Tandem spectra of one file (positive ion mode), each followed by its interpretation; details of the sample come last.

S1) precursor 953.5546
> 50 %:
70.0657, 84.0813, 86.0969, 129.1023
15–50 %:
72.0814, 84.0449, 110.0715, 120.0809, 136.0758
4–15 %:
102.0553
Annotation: Small ions: 120.0809 C8H10N+, 110.0715 C5H8N3+, 102.0553 C4H8NO2+, 86.0969 C5H12N+, 84.0813 C5H10N+, 84.0449 C4H6NO+, 72.0814 C4H10N+, 70.0657 C4H8N+. Possible markers: 120.0809 (phenylalanine immonium), 110.0715 (histidine immonium), 86.0969 (leucine or isoleucine immonium). RT 6.1 min.

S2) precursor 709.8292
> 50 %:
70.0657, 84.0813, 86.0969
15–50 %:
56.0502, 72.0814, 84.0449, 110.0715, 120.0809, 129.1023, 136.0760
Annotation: Small ions: 120.0809 C8H10N+, 110.0715 C5H8N3+, 86.0969 C5H12N+, 84.0813 C5H10N+, 84.0449 C4H6NO+, 72.0814 C4H10N+, 70.0657 C4H8N+, 56.0502 C3H6N+. Possible markers: 120.0809 (phenylalanine immonium), 110.0715 (histidine immonium), 84.0813 (lysine or pipecolate immonium). RT 5.8 min.

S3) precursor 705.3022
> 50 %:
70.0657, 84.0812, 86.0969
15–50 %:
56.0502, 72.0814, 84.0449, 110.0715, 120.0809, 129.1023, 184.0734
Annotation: Candidate ion formulas, none certain: C26H49N4O18+ (score 0.23, explains 94%). Small ions: 120.0809 C8H10N+, 110.0715 C5H8N3+, 86.0969 C5H12N+, 84.0812 C5H10N+, 84.0449 C4H6NO+, 72.0814 C4H10N+, 70.0657 C4H8N+, 56.0502 C3H6N+. Possible markers: 120.0809 (phenylalanine immonium), 110.0715 (histidine immonium), 84.0812 (lysine or pipecolate immonium). RT 5.8 min.

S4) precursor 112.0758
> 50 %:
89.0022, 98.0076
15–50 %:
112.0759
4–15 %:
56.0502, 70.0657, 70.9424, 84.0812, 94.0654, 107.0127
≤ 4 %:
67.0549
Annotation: Ion formula probably C6H10NO+. Much of the strong signal is not assigned to this ion. RT 6.8 min.

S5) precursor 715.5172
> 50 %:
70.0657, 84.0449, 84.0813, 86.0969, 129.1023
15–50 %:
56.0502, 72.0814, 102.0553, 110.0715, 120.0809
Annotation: Small ions: 120.0809 C8H10N+, 110.0715 C5H8N3+, 102.0553 C4H8NO2+, 86.0969 C5H12N+, 84.0813 C5H10N+, 84.0449 C4H6NO+, 72.0814 C4H10N+, 70.0657 C4H8N+, 56.0502 C3H6N+. Possible markers: 120.0809 (phenylalanine immonium), 110.0715 (histidine immonium), 86.0969 (leucine or isoleucine immonium). RT 6.1 min.

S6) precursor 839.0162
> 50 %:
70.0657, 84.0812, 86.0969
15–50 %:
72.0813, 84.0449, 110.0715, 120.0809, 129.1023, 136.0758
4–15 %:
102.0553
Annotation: Small ions: 120.0809 C8H10N+, 110.0715 C5H8N3+, 102.0553 C4H8NO2+, 86.0969 C5H12N+, 84.0812 C5H10N+, 84.0449 C4H6NO+, 72.0813 C4H10N+, 70.0657 C4H8N+. Possible markers: 120.0809 (phenylalanine immonium), 110.0715 (histidine immonium), 86.0969 (leucine or isoleucine immonium). RT 6.0 min.

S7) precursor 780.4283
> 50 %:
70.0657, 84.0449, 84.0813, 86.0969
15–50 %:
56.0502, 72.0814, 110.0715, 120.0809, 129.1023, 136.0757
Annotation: Small ions: 120.0809 C8H10N+, 110.0715 C5H8N3+, 86.0969 C5H12N+, 84.0813 C5H10N+, 84.0449 C4H6NO+, 72.0814 C4H10N+, 70.0657 C4H8N+, 56.0502 C3H6N+. Possible markers: 120.0809 (phenylalanine immonium), 110.0715 (histidine immonium), 86.0969 (leucine or isoleucine immonium). RT 6.1 min.

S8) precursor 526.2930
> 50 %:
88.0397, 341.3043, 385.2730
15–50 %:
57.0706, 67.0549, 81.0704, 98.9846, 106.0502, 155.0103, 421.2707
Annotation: Ion formula probably C27H45NO7P+. RT 3.3 min.
Fragment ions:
- m/z 57.0706 C4H9+
- m/z 67.0549 C5H7+
- m/z 81.0704 C6H9+
- m/z 88.0397 C3H6NO2+
- m/z 98.9846 H4O4P+
- m/z 106.0502 C3H8NO3+
- m/z 155.0103 C3H8O5P+
- m/z 341.3043 C21H41O3+
- m/z 421.2707 C21H42O6P+

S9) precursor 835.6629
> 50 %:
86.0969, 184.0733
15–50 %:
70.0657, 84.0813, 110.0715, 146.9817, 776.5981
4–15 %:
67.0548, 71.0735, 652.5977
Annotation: Ion C47H93N2NaO6P+, likely [M+Na]+ of C47H93N2O6P; structure open. Class: Sphingolipids. RT 3.2 min.
Fragment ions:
- m/z 67.0548 C5H7+
- m/z 70.0657 C4H8N+
- m/z 84.0813 C5H10N+
- m/z 86.0969 C5H12N+
- m/z 146.9817 C2H5NaO4P+
- m/z 776.5981 C44H84NNaO6P+

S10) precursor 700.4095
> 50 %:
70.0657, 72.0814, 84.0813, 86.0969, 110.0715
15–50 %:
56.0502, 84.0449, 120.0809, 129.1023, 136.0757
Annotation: Small ions: 120.0809 C8H10N+, 110.0715 C5H8N3+, 86.0969 C5H12N+, 84.0813 C5H10N+, 84.0449 C4H6NO+, 72.0814 C4H10N+, 70.0657 C4H8N+, 56.0502 C3H6N+. Possible markers: 120.0809 (phenylalanine immonium), 110.0715 (histidine immonium), 86.0969 (leucine or isoleucine immonium). RT 6.0 min.

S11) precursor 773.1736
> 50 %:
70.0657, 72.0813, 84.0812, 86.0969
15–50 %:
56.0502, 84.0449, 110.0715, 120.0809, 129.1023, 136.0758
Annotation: Small ions: 120.0809 C8H10N+, 110.0715 C5H8N3+, 86.0969 C5H12N+, 84.0812 C5H10N+, 84.0449 C4H6NO+, 72.0813 C4H10N+, 70.0657 C4H8N+, 56.0502 C3H6N+. Possible markers: 120.0809 (phenylalanine immonium), 110.0715 (histidine immonium), 84.0812 (lysine or pipecolate immonium). RT 5.9 min.

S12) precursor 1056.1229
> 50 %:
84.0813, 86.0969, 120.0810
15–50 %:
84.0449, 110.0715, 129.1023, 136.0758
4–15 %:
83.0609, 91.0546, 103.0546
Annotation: Small ions: 120.0810 C8H10N+, 110.0715 C5H8N3+, 103.0546 C8H7+, 91.0546 C7H7+, 86.0969 C5H12N+, 84.0813 C5H10N+, 84.0449 C4H6NO+, 83.0609 C4H7N2+. Possible markers: 120.0810 (phenylalanine immonium), 110.0715 (histidine immonium), 86.0969 (leucine or isoleucine immonium). RT 6.1 min.

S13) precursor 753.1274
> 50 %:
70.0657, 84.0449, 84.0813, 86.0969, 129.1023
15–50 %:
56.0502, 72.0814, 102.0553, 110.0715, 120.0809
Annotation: Small ions: 120.0809 C8H10N+, 110.0715 C5H8N3+, 102.0553 C4H8NO2+, 86.0969 C5H12N+, 84.0813 C5H10N+, 84.0449 C4H6NO+, 72.0814 C4H10N+, 70.0657 C4H8N+, 56.0502 C3H6N+. Possible markers: 120.0809 (phenylalanine immonium), 110.0715 (histidine immonium), 86.0969 (leucine or isoleucine immonium). RT 5.8 min.

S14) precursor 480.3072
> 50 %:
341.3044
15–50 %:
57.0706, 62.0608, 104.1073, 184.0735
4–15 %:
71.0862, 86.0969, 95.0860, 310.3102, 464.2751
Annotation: Tentatively the lipid LPE 18:1 (C23H46NO7P, [M+H]+). RT 3.5 min.
Fragment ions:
- m/z 57.0706 C4H9+
- m/z 62.0608 C2H8NO+
- m/z 71.0862 C5H11+
- m/z 86.0969 C5H12N+
- m/z 95.0860 C7H11+
- m/z 104.1073 C5H14NO+
- m/z 184.0735 C5H15NO4P+
- m/z 310.3102 C20H40NO+
- m/z 341.3044 C21H41O3+

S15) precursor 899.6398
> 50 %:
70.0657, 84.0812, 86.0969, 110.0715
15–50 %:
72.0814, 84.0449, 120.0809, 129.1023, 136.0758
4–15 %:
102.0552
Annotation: Small ions: 120.0809 C8H10N+, 110.0715 C5H8N3+, 102.0552 C4H8NO2+, 86.0969 C5H12N+, 84.0812 C5H10N+, 84.0449 C4H6NO+, 72.0814 C4H10N+, 70.0657 C4H8N+. Possible markers: 120.0809 (phenylalanine immonium), 110.0715 (histidine immonium), 86.0969 (leucine or isoleucine immonium). RT 6.0 min.

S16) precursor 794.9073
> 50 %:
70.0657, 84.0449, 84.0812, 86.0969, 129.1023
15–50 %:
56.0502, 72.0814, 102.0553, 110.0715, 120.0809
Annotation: Small ions: 120.0809 C8H10N+, 110.0715 C5H8N3+, 102.0553 C4H8NO2+, 86.0969 C5H12N+, 84.0812 C5H10N+, 84.0449 C4H6NO+, 72.0814 C4H10N+, 70.0657 C4H8N+, 56.0502 C3H6N+. Possible markers: 120.0809 (phenylalanine immonium), 110.0715 (histidine immonium), 86.0969 (leucine or isoleucine immonium). RT 5.9 min.

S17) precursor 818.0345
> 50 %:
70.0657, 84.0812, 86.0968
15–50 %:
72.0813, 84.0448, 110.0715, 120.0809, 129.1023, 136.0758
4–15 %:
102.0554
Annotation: Small ions: 120.0809 C8H10N+, 110.0715 C5H8N3+, 102.0554 C4H8NO2+, 86.0968 C5H12N+, 84.0812 C5H10N+, 84.0448 C4H6NO+, 72.0813 C4H10N+, 70.0657 C4H8N+. Possible markers: 120.0809 (phenylalanine immonium), 110.0715 (histidine immonium), 86.0968 (leucine or isoleucine immonium). RT 6.1 min.

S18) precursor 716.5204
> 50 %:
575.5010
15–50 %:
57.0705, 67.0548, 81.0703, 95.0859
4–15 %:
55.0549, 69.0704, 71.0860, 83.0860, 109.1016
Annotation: Ion formula C39H75NO8P+; adduct and structure open. RT 4.8 min.
Fragment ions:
- m/z 55.0549 C4H7+
- m/z 57.0705 C4H9+
- m/z 67.0548 C5H7+
- m/z 69.0704 C5H9+
- m/z 71.0860 C5H11+
- m/z 81.0703 C6H9+
- m/z 83.0860 C6H11+
- m/z 95.0859 C7H11+
- m/z 109.1016 C8H13+

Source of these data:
Sample origin: Golden Syrian hamster
Acquired on: Q Exactive Plus
Material: liver
Health: infected with Leishmania donovani
Treatment: antibiotics
Method: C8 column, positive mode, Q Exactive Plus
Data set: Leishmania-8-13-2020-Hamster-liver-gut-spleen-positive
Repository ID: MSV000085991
